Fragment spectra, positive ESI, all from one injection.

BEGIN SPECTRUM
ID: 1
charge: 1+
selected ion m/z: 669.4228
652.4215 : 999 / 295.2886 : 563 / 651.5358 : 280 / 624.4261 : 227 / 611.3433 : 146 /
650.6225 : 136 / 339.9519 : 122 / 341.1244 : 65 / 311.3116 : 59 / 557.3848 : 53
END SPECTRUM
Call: Formula candidates: C31H61N2O13+ 0.10. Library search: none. Retention time: 59.2 min.

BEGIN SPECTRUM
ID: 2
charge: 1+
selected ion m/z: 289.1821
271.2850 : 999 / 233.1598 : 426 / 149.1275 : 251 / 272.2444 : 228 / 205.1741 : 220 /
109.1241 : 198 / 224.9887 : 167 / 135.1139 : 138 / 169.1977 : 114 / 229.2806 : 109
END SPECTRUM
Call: Ion formula probably C18H25O3+. A better scan would help confirm this. Much of the strong signal is not assigned to this ion. Retention time: 59.3 min.

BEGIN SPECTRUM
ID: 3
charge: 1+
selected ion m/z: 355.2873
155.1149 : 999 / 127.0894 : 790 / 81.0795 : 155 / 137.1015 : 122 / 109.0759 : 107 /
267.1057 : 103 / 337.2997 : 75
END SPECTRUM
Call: Composition C21H39O4+; not identified further. A better scan would help confirm this. Much of the strong signal is not assigned to this ion. Retention time: 59.9 min.

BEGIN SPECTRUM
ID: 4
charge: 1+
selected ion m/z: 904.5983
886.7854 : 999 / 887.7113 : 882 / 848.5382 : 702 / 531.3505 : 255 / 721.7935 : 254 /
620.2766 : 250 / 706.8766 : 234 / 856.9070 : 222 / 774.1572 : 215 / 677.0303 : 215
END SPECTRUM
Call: Ion formula probably C47H87NO13P+. Much of the strong signal is not assigned to this ion. Retention time: 60.2 min.

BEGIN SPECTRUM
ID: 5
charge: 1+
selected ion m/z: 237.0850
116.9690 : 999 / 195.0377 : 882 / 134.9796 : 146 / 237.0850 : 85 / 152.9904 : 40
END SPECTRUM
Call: Probably not a sample metabolite as such: calcium adduct ion, CaC8H21O3S+. Estimated probability 0.93. Retention time: 60.8 min.

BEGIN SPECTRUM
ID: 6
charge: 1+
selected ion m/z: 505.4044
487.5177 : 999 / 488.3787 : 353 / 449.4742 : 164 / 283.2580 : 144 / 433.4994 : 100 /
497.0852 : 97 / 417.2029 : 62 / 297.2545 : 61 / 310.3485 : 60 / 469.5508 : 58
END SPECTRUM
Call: Ion formula probably C30H53N2O4+. Retention time: 61.6 min.

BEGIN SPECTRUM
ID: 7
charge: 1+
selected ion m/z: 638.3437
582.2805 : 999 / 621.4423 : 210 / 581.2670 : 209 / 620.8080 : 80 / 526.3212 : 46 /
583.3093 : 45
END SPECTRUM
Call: Precursor loses C4H8 to 582.2805. Formula candidates: C29H52NO14+ 0.18. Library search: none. Retention time: 61.7 min.

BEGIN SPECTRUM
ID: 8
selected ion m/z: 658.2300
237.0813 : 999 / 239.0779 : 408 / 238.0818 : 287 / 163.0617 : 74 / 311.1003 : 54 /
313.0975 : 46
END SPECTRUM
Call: Low-mass fragments fit 163.0617 C6H11O5+. Formula candidates: C31H36N3O13+ 0.15. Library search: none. Retention time: 61.7 min.

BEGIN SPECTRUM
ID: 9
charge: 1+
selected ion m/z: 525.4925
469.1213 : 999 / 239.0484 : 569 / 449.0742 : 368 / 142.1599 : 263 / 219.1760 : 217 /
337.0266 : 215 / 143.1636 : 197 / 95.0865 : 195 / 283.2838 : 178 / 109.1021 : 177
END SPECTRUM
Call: Low-mass fragments fit 142.1599 C9H20N+, 109.1021 C8H13+, 95.0865 C7H11+. Formula: undetermined. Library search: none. Retention time: 62.3 min.

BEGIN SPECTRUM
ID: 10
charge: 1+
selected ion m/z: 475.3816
149.0245 : 999 (C8H5O3+) / 95.0863 : 769 (C7H11+) / 109.1020 : 674 (C8H13+) / 123.1178 : 467 (C9H15+) / 121.1022 : 438 (C9H13+) /
97.1021 : 420 (C7H13+) / 135.1176 : 337 (C10H15+) / 111.1175 : 278 (C8H15+) / 107.0864 : 274 (C8H11+) / 457.4452 : 248
END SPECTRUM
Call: Ion C30H51O4+, likely [M+H]+ of C30H50O4; structure open. Estimated probability 0.71. Retention time: 62.4 min.

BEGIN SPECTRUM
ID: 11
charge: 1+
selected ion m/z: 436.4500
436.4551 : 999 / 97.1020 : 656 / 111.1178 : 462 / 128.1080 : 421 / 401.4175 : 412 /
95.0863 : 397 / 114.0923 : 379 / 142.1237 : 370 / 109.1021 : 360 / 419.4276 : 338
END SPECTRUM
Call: Low-mass fragments fit 142.1237 C8H16NO+, 128.1080 C7H14NO+, 114.0923 C6H12NO+, 111.1178 C8H15+, 109.1021 C8H13+, 97.1020 C7H13+, 95.0863 C7H11+. Formula: undetermined. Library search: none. Retention time: 62.5 min.

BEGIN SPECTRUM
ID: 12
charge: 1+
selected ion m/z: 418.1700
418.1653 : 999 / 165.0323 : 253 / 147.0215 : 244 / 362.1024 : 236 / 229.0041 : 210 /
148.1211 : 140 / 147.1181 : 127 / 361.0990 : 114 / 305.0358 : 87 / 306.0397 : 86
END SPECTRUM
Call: Low-mass fragments fit 147.1181 C11H15+. Formula: undetermined. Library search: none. Retention time: 62.6 min.

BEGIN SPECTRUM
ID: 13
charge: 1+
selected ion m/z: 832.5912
184.0412 : 999 (C11H6NO2+) / 772.5986 : 319 / 773.6113 : 232 / 648.7435 : 44 / 771.8854 : 43
END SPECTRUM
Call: Ion formula probably C48H83NO8P+. Estimated probability 0.51. Retention time: 63.1 min.

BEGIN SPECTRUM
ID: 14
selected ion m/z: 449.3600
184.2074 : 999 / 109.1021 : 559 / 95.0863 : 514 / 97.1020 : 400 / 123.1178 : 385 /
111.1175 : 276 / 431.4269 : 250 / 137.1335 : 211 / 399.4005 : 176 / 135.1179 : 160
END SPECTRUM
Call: Low-mass fragments fit 137.1335 C10H17+, 135.1179 C10H15+, 123.1178 C9H15+, 111.1175 C8H15+, 109.1021 C8H13+, 97.1020 C7H13+, 95.0863 C7H11+. Formula candidates: C27H49N2OS+ 0.19. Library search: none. Retention time: 63.1 min.

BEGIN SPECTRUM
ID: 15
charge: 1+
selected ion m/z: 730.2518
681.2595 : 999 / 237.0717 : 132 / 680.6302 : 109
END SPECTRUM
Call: Formula candidates: C34H40N3O15+ 0.13. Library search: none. Retention time: 64.1 min.

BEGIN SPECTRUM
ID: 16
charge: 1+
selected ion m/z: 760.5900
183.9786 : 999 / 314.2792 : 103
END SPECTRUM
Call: Composition C42H83NO8P+; not identified further. Class: Glycerophospholipids. A better scan would help confirm this. Estimated probability 0.97. Retention time: 64.3 min.

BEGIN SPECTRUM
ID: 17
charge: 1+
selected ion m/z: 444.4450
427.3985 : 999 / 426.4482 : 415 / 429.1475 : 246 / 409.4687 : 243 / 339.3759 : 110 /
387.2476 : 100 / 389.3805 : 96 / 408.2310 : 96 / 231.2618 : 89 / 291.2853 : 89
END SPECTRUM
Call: Ion formula probably C27H58NO3+. This ion alone may not settle the call. Retention time: 64.7 min.

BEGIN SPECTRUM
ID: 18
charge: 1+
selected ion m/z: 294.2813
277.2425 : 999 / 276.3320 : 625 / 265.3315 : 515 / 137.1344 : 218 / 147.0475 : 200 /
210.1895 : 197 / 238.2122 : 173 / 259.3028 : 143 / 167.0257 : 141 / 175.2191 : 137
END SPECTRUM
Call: Ion formula probably C19H36NO+. Much of the strong signal is not assigned to this ion. Retention time: 65.4 min.

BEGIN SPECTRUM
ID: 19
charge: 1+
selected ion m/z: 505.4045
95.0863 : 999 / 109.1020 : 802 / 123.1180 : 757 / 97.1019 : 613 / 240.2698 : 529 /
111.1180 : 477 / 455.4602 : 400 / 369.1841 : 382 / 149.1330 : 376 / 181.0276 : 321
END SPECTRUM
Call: Low-mass fragments fit 123.1180 C9H15+, 111.1180 C8H15+, 109.1020 C8H13+, 97.1019 C7H13+, 95.0863 C7H11+. Formula candidates: C30H53N2O4+ 0.45. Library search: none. Retention time: 66.9 min.

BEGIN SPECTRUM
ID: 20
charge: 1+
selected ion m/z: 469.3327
469.3322 : 999 (C28H46NaO4+ (precursor)) / 329.1750 : 160 (C18H26NaO4+) / 413.0571 : 29 / 171.0066 : 21 / 239.0480 : 17 /
95.0863 : 9 (C7H11+) / 141.0720 : 9 (C11H9+) / 189.0170 : 8 (C8H6NaO4+) / 97.1023 : 7 (C7H13+)
END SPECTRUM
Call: Ion formula probably C28H46NaO4+. Class: Benzene and substituted derivatives. Estimated probability 0.85. Retention time: 69.8 min.
Candidates for C28H46O4 [M+Na]+, with the chance of each: bis(3-ethyl-2-methylheptan-2-yl) benzene-1,2-dicarboxylate, CCCCC(CC)C(C)(C)OC(=O)c1ccccc1C(=O)OC(C)(C)C(CC)CCCC: 0.24 | Didecyl phthalate, CCCCCCCCCCOC(=O)c1ccccc1C(=O)OCCCCCCCCCC: 0.06 | bis(2-propylheptyl) benzene-1,2-dicarboxylate, CCCCCC(CCC)COC(=O)c1ccccc1C(=O)OCC(CCC)CCCCC: 0.05 | not listed: 0.65

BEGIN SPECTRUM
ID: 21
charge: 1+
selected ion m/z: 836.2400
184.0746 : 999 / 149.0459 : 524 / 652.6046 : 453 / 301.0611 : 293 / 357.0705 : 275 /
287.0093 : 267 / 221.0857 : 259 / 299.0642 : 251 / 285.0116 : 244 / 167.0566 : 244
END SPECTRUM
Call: Low-mass fragments fit 149.0459 C5H9O5+. Formula: undetermined. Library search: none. Retention time: 70.1 min.

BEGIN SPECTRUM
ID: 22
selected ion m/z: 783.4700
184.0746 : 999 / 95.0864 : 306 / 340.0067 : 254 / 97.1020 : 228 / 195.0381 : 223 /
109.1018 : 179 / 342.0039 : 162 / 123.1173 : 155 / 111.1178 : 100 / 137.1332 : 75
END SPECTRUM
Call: Low-mass fragments fit 137.1332 C10H17+, 123.1173 C9H15+, 111.1178 C8H15+, 109.1018 C8H13+, 97.1020 C7H13+, 95.0864 C7H11+. Formula: undetermined. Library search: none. Retention time: 70.9 min.

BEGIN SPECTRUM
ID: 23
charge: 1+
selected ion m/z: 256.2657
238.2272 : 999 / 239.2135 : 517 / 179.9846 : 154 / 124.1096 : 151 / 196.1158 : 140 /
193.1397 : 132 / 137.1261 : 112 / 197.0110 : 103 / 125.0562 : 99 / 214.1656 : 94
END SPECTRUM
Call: Ion formula probably C16H34NO+. Much of the strong signal is not assigned to this ion. Retention time: 71.2 min.

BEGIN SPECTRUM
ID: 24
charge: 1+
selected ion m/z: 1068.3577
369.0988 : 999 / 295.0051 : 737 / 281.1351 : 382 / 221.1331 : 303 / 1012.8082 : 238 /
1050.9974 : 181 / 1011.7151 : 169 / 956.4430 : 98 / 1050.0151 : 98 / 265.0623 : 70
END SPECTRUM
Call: Reads as siloxane background ion. A better scan would help confirm this. Estimated probability 0.93. Retention time: 72.7 min.

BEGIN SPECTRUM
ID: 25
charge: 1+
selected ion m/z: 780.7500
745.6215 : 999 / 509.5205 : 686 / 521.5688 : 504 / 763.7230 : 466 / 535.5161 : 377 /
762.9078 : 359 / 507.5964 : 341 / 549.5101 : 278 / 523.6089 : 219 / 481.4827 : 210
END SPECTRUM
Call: Ion formula probably C49H98NO5+. Retention time: 72.9 min.

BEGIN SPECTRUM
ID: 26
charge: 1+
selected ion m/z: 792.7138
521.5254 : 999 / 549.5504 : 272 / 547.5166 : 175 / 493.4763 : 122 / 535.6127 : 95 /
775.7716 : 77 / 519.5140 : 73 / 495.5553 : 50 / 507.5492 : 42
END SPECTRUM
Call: Ion formula probably C49H94NO6+. Retention time: 73.0 min.

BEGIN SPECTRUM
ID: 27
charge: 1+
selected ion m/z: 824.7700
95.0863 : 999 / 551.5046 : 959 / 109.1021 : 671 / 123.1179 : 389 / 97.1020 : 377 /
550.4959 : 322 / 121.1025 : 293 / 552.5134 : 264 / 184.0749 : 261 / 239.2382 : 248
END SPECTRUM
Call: Low-mass fragments fit 123.1179 C9H15+, 121.1025 C9H13+, 109.1021 C8H13+, 97.1020 C7H13+, 95.0863 C7H11+. Formula: undetermined. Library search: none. Retention time: 74.3 min.

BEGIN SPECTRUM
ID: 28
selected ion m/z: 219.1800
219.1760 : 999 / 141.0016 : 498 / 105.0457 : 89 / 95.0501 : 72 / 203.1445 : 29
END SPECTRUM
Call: Formula: undetermined. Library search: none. Retention time: 75.3 min.

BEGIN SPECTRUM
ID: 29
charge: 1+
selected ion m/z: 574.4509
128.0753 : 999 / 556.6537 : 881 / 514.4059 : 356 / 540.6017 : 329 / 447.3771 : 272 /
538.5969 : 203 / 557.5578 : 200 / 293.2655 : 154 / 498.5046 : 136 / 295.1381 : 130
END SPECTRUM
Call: Ion formula probably C35H60NO5+. Much of the strong signal is not assigned to this ion. Retention time: 77.6 min.

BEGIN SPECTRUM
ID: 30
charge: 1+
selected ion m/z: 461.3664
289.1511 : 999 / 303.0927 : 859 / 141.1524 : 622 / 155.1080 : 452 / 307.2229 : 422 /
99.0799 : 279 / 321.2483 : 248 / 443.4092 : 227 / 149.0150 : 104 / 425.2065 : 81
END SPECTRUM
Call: Ion formula probably C29H49O4+. Much of the strong signal is not assigned to this ion. Retention time: 78.5 min.

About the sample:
Source: Mus musculus
Acquired on: LTQ Orbitrap Velos
Preparation in this study: Lipid extraction from about 2x10^5 dendritic cells; LC-MS in positive ion mode on an LTQ Orbitrap Velos.
Time: 24 h
Treatment: West Nile virus wild type (WNV-NY)
Method: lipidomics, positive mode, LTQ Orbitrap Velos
Material: dendritic cells
Study: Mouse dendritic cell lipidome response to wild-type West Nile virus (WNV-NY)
